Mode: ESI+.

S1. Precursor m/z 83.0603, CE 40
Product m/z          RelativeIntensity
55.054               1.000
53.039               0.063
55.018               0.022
C4H7N2+; most likely C4H6N2 as [M+H]+. No structure assigned. The spectrum may be mixed. Retention 4.7 min.

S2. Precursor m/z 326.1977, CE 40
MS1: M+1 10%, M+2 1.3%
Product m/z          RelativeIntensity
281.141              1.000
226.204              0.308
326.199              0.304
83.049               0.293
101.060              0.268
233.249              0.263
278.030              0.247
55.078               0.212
Small ions: 101.060 C5H9O2+, 83.049 C5H7O+. Retention 4.7 min.

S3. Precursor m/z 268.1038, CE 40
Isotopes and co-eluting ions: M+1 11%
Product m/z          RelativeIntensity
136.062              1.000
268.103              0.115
Ion formula C10H14N5O4+; adduct and structure open. This scan alone may not settle the call. Confidence 0.95. Retention 4.7 min.
Fragment ions: 136.062 C5H6N5+ | 268.103 C10H14N5O4+ precursor
Structure candidates for C10H13N5O4 [M+H]+, most likely first: Adenosine, Nc1ncnc2c1ncn2C1OC(CO)C(O)C1O: 24% | 2-(6-aminopurin-9-yl)-5-methoxyoxolane-3,4-diol, COC1OC(n2cnc3c(N)ncnc32)C(O)C1O: 5% | 2-(hydroxymethyl)-5-(2-imino-1H-purin-9-yl)oxolane-3,4-diol, N=c1nc2c(c[nH]1)ncn2C1OC(CO)C(O)C1O: 5% | none of these: 66%

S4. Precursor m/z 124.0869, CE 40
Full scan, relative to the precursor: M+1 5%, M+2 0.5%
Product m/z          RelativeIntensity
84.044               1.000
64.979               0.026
Best ion formula, uncertain: C6H10N3+. Much of the strong signal is not assigned to this ion. Retention 4.7 min.

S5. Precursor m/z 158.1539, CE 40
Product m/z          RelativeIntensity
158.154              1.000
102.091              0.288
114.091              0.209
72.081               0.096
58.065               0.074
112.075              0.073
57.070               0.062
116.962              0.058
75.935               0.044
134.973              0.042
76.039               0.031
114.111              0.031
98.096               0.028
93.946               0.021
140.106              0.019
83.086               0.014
C9H20NO+; most likely C9H19NO as [M+H]+. No structure assigned. Confidence 0.88. The spectrum may be mixed. Retention 4.7 min.
Fragment ions: 57.070 C4H9+ | 58.065 C3H8N+ | 72.081 C4H10N+ | 83.086 C6H11+ | 98.096 C6H12N+ | 102.091 C5H12NO+ | 114.091 C6H12NO+ | 158.154 C9H20NO+ precursor

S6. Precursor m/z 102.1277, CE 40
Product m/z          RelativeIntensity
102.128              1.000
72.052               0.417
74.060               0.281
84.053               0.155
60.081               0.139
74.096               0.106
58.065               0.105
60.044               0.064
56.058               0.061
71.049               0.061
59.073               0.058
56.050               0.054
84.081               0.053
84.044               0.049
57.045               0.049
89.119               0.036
C6H16N+; most likely C6H15N as [M+H]+. No structure assigned. The spectrum may be mixed. Retention 4.7 min.

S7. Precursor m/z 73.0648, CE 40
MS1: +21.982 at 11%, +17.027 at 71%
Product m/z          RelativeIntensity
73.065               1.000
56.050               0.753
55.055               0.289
C4H9O+; most likely C4H8O as [M+H]+. No structure assigned. Retention 4.6 min.

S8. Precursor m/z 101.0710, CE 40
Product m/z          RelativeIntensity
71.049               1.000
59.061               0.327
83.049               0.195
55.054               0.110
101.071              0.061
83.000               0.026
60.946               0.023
C4H9N2O+; most likely C4H8N2O as [M+H]+. No structure assigned. The spectrum may be mixed. Retention 4.6 min.

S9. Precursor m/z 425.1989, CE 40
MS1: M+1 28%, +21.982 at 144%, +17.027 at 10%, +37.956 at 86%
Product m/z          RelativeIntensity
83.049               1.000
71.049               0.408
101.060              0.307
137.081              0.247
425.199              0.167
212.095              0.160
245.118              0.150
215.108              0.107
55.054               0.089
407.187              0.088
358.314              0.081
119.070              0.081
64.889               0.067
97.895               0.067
Small ions: 137.081 C5H13O4+, 119.070 C5H11O3+, 101.060 C5H9O2+, 83.049 C5H7O+, 71.049 C4H7O+, 55.054 C4H7+. Retention 4.6 min.

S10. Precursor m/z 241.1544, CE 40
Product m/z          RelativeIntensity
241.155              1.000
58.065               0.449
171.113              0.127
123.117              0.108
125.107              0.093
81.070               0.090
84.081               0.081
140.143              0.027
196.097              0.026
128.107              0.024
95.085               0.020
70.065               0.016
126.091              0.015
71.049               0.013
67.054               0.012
Best ion formula, uncertain: C12H21N2O3+. Confidence 0.78. The spectrum may be mixed. Retention 4.7 min.
Fragment ions: 58.065 C3H8N+ | 81.070 C6H9+ | 84.081 C5H10N+ | 95.085 C7H11+ | 123.117 C9H15+ | 125.107 C7H13N2+ | 128.107 C7H14NO+ | 140.143 C9H18N+ | 171.113 C8H15N2O2+ | 196.097 C10H14NO3+ | 241.155 C12H21N2O3+ precursor

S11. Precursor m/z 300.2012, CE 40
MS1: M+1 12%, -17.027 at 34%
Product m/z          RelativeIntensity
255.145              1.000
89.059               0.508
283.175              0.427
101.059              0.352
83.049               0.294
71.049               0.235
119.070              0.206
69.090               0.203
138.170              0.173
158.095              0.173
Best ion formula, uncertain: C12H30NO7+. Confidence 0.85. Retention 4.7 min.
Fragment ions: 71.049 C4H7O+ | 83.049 C5H7O+ | 89.059 C4H9O2+ | 101.059 C5H9O2+ | 119.070 C5H11O3+ | 283.175 C12H27O7+
Structure candidates for C12H26O7 [M+NH4]+, most likely first: Hexaethylene glycol, OCCOCCOCCOCCOCCOCCO: 21% | none of these: 79%

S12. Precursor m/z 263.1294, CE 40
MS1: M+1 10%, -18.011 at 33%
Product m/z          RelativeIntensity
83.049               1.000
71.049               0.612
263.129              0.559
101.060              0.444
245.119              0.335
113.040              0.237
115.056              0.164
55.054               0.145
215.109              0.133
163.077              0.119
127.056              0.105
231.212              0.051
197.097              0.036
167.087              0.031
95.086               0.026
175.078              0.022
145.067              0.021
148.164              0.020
Losses from the precursor: H2O to 245.119. Small ions: 101.060 C5H9O2+, 83.049 C5H7O+, 71.049 C4H7O+, 55.054 C4H7+. Retention 4.7 min.

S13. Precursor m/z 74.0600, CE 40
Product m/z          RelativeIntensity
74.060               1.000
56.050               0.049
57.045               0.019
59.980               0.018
C3H8NO+; most likely C3H7NO as [M+H]+. No structure assigned. Confidence 0.75. The spectrum may be mixed. Retention 4.7 min.
Fragment ions: 56.050 C3H6N+ | 74.060 C3H8NO+ precursor
Structure candidates for C3H7NO [M+H]+, most likely first: Acetone oxime, CC(C)=NO: 6% | 2-aminoprop-2-en-1-ol, C=C(N)CO: 6% | 1-methylaziridin-2-ol, CN1CC1O: 6% | Oxazolidine, C1COCN1: 6% | 3-aminoprop-2-en-1-ol, NC=CCO: 5% | none of these: 71%

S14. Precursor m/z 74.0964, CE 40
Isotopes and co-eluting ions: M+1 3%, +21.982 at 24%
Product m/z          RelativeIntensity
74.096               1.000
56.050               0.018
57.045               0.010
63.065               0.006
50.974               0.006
Ion formula C4H12N+; adduct and structure open. Retention 4.7 min.

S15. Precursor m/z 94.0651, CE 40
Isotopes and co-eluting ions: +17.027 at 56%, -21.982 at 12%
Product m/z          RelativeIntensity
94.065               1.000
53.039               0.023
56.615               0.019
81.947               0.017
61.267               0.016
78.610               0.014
Ion formula C6H8N+; adduct and structure open. This ion alone may not settle the call. Retention 4.7 min.

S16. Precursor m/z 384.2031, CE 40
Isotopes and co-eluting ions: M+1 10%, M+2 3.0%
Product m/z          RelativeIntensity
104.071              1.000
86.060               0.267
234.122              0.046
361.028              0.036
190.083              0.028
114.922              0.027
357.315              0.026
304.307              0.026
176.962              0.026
Small ions: 104.071 C4H10NO2+, 86.060 C4H8NO+. Retention 4.7 min.

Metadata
MS platform: Thermo Q Exactive HF-X Orbitrap
Sample metadata: run type: pooled QC; method: data-dependent MS/MS, positive mode; chromatography: HILIC; SeQuant ZIC- pHILIC (150 x 2.1mm,5um); material: Brain
Data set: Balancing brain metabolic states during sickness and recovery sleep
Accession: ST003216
